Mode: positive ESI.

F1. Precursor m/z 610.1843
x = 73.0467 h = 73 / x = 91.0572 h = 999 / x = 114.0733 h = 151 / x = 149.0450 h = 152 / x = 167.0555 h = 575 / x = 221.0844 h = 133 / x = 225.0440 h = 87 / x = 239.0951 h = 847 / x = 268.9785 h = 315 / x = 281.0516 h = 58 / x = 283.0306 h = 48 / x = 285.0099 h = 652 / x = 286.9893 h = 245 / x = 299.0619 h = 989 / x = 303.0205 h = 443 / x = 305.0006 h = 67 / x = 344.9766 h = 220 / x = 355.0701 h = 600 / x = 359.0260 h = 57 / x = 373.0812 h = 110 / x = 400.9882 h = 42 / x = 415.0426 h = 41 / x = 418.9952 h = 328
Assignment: Likely siloxane background ion. Retention time: 22.5 min.

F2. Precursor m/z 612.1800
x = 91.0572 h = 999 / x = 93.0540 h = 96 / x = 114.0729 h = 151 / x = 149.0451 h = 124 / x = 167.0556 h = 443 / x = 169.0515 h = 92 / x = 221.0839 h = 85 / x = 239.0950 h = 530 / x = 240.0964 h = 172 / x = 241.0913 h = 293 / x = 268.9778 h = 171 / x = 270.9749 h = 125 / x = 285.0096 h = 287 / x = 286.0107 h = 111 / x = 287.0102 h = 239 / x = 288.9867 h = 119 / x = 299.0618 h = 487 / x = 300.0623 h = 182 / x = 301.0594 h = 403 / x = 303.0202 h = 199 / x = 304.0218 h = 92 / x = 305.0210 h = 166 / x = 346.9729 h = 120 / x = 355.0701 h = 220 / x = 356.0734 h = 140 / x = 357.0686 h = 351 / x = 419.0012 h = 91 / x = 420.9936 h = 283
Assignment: Likely siloxane background ion. A better scan would help confirm this. Retention time: 22.5 min.

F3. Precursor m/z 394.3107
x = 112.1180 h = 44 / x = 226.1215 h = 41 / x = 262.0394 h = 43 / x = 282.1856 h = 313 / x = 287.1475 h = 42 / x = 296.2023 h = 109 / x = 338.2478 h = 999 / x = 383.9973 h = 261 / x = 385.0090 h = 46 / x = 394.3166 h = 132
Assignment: Ranked ion formulas (unconfirmed): C27H40NO+, score 0.42. Precursor loses C4H8 to 338.2478. Retention time: 22.5 min.

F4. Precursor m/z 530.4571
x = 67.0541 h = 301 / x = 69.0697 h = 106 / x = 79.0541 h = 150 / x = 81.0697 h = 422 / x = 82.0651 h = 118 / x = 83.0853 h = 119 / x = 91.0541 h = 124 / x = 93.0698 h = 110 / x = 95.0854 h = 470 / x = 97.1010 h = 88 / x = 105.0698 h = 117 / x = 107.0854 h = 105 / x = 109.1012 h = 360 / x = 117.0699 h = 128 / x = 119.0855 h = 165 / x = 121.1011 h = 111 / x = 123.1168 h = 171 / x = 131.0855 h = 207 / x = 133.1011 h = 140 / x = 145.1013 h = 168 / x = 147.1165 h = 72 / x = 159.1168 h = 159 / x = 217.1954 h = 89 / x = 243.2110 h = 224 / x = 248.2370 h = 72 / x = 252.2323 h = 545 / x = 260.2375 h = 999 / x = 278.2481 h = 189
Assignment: Ion C34H60NO3+, likely [M+H]+ of C34H59NO3; structure open. Class: Fatty Acyls. Retention time: 22.6 min.
Peaks:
  m/z 67.0541 C5H7+
  m/z 69.0697 C5H9+
  m/z 79.0541 C6H7+
  m/z 81.0697 C6H9+
  m/z 82.0651 C5H8N+
  m/z 83.0853 C6H11+
  m/z 91.0541 C7H7+
  m/z 93.0698 C7H9+
  m/z 95.0854 C7H11+
  m/z 97.1010 C7H13+
  m/z 105.0698 C8H9+
  m/z 107.0854 C8H11+
  m/z 109.1012 C8H13+
  m/z 117.0699 C9H9+
  m/z 119.0855 C9H11+
  m/z 121.1011 C9H13+
  m/z 123.1168 C9H15+
  m/z 131.0855 C10H11+
  m/z 133.1011 C10H13+
  m/z 145.1013 C11H13+
  m/z 147.1165 C11H15+
  m/z 159.1168 C12H15+
  m/z 217.1954 C16H25+
  m/z 243.2110 C18H27+
  m/z 248.2370 C17H30N+
  m/z 252.2323 C16H30NO+
  m/z 260.2375 C18H30N+
  m/z 278.2481 C18H32NO+

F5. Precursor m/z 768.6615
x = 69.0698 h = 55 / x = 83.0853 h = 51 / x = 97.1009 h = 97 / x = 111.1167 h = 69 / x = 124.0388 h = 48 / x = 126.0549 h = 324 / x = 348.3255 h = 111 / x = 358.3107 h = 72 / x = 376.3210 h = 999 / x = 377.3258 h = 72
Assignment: Tentative composition C48H86N3O4+. Retention time: 22.6 min.
Peaks:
  m/z 69.0698 C5H9+
  m/z 83.0853 C6H11+
  m/z 97.1009 C7H13+
  m/z 111.1167 C8H15+
  m/z 124.0388 C6H6NO2+
  m/z 126.0549 C6H8NO2+
  m/z 348.3255 C23H42NO+
  m/z 358.3107 C24H40NO+
  m/z 376.3210 C24H42NO2+

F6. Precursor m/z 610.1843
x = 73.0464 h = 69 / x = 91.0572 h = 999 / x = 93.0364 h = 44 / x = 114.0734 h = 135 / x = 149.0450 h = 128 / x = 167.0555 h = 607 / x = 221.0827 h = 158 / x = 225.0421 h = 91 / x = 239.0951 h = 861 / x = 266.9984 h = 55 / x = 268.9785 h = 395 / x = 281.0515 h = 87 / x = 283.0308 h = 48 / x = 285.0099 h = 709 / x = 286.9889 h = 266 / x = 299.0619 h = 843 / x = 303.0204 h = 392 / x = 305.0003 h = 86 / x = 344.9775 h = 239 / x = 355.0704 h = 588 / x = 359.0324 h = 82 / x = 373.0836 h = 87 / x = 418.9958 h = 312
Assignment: Likely siloxane background ion. Retention time: 22.7 min.

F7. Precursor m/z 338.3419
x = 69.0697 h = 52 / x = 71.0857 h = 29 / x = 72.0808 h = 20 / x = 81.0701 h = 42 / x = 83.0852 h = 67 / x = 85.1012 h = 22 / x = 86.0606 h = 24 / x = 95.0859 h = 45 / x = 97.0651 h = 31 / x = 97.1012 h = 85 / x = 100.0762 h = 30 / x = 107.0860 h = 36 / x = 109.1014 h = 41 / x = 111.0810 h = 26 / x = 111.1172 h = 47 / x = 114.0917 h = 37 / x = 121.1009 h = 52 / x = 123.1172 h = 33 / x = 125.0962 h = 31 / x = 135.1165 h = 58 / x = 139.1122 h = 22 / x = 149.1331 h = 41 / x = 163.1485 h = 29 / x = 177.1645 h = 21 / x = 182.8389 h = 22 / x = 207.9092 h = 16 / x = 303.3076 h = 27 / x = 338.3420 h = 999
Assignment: Tentatively the lipid FA 22:1 amide (C22H43NO, [M+H]+). Retention time: 22.7 min.
Peaks:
  m/z 69.0697 C5H9+
  m/z 71.0857 C5H11+
  m/z 72.0808 C4H10N+
  m/z 81.0701 C6H9+
  m/z 83.0852 C6H11+
  m/z 85.1012 C6H13+
  m/z 86.0606 C4H8NO+
  m/z 95.0859 C7H11+
  m/z 97.0651 C6H9O+
  m/z 97.1012 C7H13+
  m/z 100.0762 C5H10NO+
  m/z 107.0860 C8H11+
  m/z 109.1014 C8H13+
  m/z 111.0810 C7H11O+
  m/z 111.1172 C8H15+
  m/z 114.0917 C6H12NO+
  m/z 121.1009 C9H13+
  m/z 123.1172 C9H15+
  m/z 125.0962 C8H13O+
  m/z 135.1165 C10H15+
  m/z 139.1122 C9H15O+
  m/z 149.1331 C11H17+
  m/z 163.1485 C12H19+
  m/z 177.1645 C13H21+
  m/z 338.3420 C22H44NO+ (precursor)

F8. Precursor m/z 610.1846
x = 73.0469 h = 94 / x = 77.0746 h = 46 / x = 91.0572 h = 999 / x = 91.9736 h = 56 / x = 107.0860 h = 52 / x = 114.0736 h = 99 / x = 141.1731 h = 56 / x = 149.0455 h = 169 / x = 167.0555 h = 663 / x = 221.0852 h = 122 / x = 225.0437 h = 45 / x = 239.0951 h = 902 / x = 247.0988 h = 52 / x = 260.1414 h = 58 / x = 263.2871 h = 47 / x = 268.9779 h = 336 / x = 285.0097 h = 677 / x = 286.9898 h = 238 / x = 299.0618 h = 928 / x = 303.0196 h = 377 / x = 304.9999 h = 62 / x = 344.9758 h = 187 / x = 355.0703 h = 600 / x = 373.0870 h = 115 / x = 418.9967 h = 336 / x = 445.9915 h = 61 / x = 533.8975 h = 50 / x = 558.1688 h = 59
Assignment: Likely siloxane background ion. Retention time: 22.7 min.

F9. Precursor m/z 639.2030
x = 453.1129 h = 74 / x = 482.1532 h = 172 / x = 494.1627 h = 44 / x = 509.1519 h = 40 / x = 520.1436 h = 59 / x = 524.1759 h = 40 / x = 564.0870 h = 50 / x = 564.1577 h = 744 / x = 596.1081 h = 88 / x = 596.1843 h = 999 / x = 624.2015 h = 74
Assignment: Ranked ion formulas (unconfirmed): C28H35N2O15+, score 0.23. Retention time: 22.8 min.

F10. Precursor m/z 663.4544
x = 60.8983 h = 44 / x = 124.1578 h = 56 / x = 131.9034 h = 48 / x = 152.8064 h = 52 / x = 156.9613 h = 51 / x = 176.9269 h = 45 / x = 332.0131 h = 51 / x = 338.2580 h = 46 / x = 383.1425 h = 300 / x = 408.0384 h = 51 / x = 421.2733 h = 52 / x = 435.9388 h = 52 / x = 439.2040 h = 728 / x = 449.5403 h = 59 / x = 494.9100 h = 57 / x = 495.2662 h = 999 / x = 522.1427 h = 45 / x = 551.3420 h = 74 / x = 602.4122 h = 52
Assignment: [M+H]+ of C42H63O4P, probably Tris(2,4-di-tert-butylphenyl)phosphate, CC(C)(C)c1ccc(OP(=O)(Oc2ccc(C(C)(C)C)cc2C(C)(C)C)Oc2ccc(C(C)(C)C)cc2C(C)(C)C)c(C(C)(C)C)c1. A better scan would help confirm this. Retention time: 22.9 min.
Peaks:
  m/z 439.2040 C26H32O4P+
  m/z 495.2662 C30H40O4P+
Candidates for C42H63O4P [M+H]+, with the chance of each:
  0.77 Tris(2,4-di-tert-butylphenyl)phosphate, CC(C)(C)c1ccc(OP(=O)(Oc2ccc(C(C)(C)C)cc2C(C)(C)C)Oc2ccc(C(C)(C)C)cc2C(C)(C)C)c(C(C)(C)C)c1
  0.03 tris(3,5-ditert-butylphenyl) phosphate, CC(C)(C)c1cc(OP(=O)(Oc2cc(C(C)(C)C)cc(C(C)(C)C)c2)Oc2cc(C(C)(C)C)cc(C(C)(C)C)c2)cc(C(C)(C)C)c1
  0.20 none of these

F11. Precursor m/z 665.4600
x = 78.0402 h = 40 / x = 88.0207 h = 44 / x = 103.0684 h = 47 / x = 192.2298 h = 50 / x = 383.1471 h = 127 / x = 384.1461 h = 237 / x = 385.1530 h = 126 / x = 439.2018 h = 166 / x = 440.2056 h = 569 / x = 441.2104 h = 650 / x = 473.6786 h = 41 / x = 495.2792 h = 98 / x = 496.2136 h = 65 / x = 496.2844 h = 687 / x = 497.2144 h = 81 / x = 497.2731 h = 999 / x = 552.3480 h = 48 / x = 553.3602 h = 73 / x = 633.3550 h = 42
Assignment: The ion is C42H64O4P+. The selected precursor is its M+2 isotope peak. Retention time: 23.0 min.

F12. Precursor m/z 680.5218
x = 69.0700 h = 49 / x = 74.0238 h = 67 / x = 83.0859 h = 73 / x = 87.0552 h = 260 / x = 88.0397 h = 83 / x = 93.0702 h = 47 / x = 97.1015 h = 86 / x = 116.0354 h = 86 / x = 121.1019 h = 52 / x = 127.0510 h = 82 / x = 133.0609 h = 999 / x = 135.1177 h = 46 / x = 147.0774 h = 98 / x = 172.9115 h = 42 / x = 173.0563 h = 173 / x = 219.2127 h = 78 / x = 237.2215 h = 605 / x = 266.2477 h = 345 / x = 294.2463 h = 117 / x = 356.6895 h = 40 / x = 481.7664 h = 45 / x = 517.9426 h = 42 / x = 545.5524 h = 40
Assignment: By mass alone: 97.1015 C7H13+, 88.0397 C3H6NO2+, 87.0552 C3H7N2O+, 83.0859 C6H11+, 74.0238 C2H4NO2+. Retention time: 23.1 min.

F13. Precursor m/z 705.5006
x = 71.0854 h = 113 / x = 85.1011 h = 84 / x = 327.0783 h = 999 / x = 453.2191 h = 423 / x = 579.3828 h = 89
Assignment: Tentative composition C45H70O4P+. Class: Organic phosphoric acids and derivatives. Retention time: 23.1 min.
Peaks:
  m/z 71.0854 C5H11+
  m/z 85.1011 C6H13+
  m/z 327.0783 C18H16O4P+
  m/z 453.2191 C27H34O4P+
Candidates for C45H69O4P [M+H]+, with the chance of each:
  0.09 tris(2-nonylphenyl) phosphate, CCCCCCCCCc1ccccc1OP(=O)(Oc1ccccc1CCCCCCCCC)Oc1ccccc1CCCCCCCCC
  0.07 tris[2-(7-methyloctyl)phenyl] phosphate, CC(C)CCCCCCc1ccccc1OP(=O)(Oc1ccccc1CCCCCCC(C)C)Oc1ccccc1CCCCCCC(C)C
  0.07 tris(4-nonylphenyl) phosphate, CCCCCCCCCc1ccc(OP(=O)(Oc2ccc(CCCCCCCCC)cc2)Oc2ccc(CCCCCCCCC)cc2)cc1
  0.04 CCCCCCC(C)(C)c1ccc(OP(=O)(Oc2ccc(C(C)(C)CCCCCC)cc2)Oc2ccc(C(C)(C)CCCCCC)cc2)cc1 (in silico)
  0.73 none of these

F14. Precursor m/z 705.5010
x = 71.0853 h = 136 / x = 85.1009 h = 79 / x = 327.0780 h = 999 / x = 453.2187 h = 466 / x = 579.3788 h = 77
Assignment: Tentative composition C45H70O4P+. Retention time: 23.1 min.
Peaks:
  m/z 71.0853 C5H11+
  m/z 85.1009 C6H13+
  m/z 327.0780 C18H16O4P+
  m/z 453.2187 C27H34O4P+
Candidates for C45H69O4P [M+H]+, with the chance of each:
  0.09 tris(2-nonylphenyl) phosphate, CCCCCCCCCc1ccccc1OP(=O)(Oc1ccccc1CCCCCCCCC)Oc1ccccc1CCCCCCCCC
  0.07 tris[2-(7-methyloctyl)phenyl] phosphate, CC(C)CCCCCCc1ccccc1OP(=O)(Oc1ccccc1CCCCCCC(C)C)Oc1ccccc1CCCCCCC(C)C
  0.07 tris(4-nonylphenyl) phosphate, CCCCCCCCCc1ccc(OP(=O)(Oc2ccc(CCCCCCCCC)cc2)Oc2ccc(CCCCCCCCC)cc2)cc1
  0.04 CCCCCCC(C)(C)c1ccc(OP(=O)(Oc2ccc(C(C)(C)CCCCCC)cc2)Oc2ccc(C(C)(C)CCCCCC)cc2)cc1 (in silico)
  0.73 none of these

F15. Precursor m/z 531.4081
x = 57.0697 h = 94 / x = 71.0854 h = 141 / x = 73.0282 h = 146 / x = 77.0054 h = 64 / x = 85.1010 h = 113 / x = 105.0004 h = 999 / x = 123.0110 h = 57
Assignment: Likely CCCCCCCCCCCCOC(=O)CCSCCC(=O)OCCCCCCC(O)CCCCC or a close isomer (C30H58O5S, [M+H]+). Retention time: 23.2 min.
Peaks:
  m/z 57.0697 C4H9+
  m/z 71.0854 C5H11+
  m/z 73.0282 C3H5O2+
  m/z 77.0054 C2H5OS+
  m/z 85.1010 C6H13+
  m/z 105.0004 C3H5O2S+
  m/z 123.0110 C3H7O3S+
Candidates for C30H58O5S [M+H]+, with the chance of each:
  0.30 Didodecyl 3,3'-sulphinylbispropionate, CCCCCCCCCCCCOC(=O)CC[S+]([O-])CCC(=O)OCCCCCCCCCCCC
  0.05 CCCCCCCCCCCCOC(=O)CCSCCC(=O)OCCCCCCC(O)CCCCC
  0.04 CCCCCCCCCCCCOC(=O)CCSCC(O)C(=O)OCCCCCCCCCCCC
  0.03 CC(C)CCCCCCCCCOC(=O)CC[S+]([O-])CCC(=O)OCCCCCCCCCC(C)C (in silico)
  0.03 CCCCCCCCCCCCOC(=O)CCSCCC(=O)OCCCCCCCCCCCCO (in silico)
  0.55 none of these

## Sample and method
Source given for the study: environmental samples
Instrument: Q Exactive
Preparation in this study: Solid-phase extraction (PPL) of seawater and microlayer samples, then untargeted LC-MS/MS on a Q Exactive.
Material: total organic matter
Setting: seaspray mesocosm
Extract: solid-phase extraction (PPL)
Dataset: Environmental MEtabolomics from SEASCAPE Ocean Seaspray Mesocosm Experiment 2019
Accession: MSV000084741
